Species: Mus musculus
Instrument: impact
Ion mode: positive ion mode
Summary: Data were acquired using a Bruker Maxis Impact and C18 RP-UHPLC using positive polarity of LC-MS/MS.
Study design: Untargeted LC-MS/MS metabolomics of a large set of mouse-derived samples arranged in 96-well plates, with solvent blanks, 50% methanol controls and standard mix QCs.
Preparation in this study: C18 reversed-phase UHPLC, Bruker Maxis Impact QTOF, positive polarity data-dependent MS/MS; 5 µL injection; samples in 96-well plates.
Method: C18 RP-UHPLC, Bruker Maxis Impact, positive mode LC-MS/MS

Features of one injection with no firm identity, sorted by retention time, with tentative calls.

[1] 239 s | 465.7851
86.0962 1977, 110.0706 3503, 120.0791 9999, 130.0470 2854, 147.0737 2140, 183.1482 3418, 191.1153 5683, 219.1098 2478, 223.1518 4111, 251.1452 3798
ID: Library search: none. No confident formula. Low-mass fragments fit 86.0962 C5H12N+. Possible markers: 86.0962 (leucine or isoleucine immonium).

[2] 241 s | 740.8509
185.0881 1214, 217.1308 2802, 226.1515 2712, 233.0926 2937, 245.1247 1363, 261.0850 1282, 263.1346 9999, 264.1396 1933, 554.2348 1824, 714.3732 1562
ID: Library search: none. No confident formula.

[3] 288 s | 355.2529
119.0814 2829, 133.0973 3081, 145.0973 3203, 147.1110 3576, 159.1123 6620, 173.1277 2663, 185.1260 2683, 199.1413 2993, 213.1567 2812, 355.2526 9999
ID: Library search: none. No confident formula. Low-mass fragments fit 145.0973 C6H13N2O2+, 133.0973 C5H13N2O2+, 119.0814 C4H11N2O2+.

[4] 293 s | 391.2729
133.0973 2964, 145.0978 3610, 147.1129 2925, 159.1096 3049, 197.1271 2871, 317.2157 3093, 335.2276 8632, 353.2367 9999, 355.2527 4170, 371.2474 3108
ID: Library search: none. No confident formula. Neutral losses: 2 H2O to 355.2527. Low-mass fragments fit 147.1129 C6H15N2O2+, 133.0973 C5H13N2O2+.

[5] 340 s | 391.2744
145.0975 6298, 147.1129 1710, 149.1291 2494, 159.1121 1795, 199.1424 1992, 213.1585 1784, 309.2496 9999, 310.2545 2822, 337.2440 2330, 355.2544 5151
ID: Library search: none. No confident formula. Neutral losses: 2 H2O to 355.2544, 3 H2O to 337.2440. Low-mass fragments fit 147.1129 C6H15N2O2+, 145.0975 C6H13N2O2+.

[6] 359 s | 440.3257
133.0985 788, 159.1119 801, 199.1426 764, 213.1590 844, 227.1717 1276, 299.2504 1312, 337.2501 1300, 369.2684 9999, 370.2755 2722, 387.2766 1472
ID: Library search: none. No confident formula.

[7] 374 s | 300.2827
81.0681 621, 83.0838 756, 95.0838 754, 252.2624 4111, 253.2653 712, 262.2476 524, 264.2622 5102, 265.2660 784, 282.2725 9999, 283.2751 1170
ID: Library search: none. No confident formula. Neutral losses: H2O to 282.2725, 2 H2O to 264.2622.

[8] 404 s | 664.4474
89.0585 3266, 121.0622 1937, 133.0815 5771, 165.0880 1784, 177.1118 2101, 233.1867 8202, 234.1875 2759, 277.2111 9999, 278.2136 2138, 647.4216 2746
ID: Best ion formula, uncertain: C30H66NO14+. This spectrum alone may not be enough to confirm it. Much of the strong signal is not assigned to this ion.

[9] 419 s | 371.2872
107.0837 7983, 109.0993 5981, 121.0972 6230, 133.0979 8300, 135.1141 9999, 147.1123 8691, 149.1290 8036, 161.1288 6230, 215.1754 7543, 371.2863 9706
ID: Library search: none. No confident formula. Low-mass fragments fit 161.1288 C7H17N2O2+, 149.1290 C6H17N2O2+, 121.0972 C4H13N2O2+.

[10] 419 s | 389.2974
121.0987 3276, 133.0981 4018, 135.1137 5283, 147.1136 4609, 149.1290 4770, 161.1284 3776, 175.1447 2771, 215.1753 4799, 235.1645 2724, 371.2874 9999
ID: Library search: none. No confident formula. Neutral losses: H2O to 371.2874. Low-mass fragments fit 161.1284 C7H17N2O2+, 149.1290 C6H17N2O2+.

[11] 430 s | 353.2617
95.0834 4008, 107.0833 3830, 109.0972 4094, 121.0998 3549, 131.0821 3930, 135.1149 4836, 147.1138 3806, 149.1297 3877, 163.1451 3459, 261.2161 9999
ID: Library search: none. No confident formula. Low-mass fragments fit 131.0821 C5H11N2O2+.

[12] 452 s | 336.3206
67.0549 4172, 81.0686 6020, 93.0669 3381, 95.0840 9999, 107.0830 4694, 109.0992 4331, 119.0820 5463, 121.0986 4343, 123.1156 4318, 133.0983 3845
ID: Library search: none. No confident formula. Low-mass fragments fit 119.0820 C4H11N2O2+.
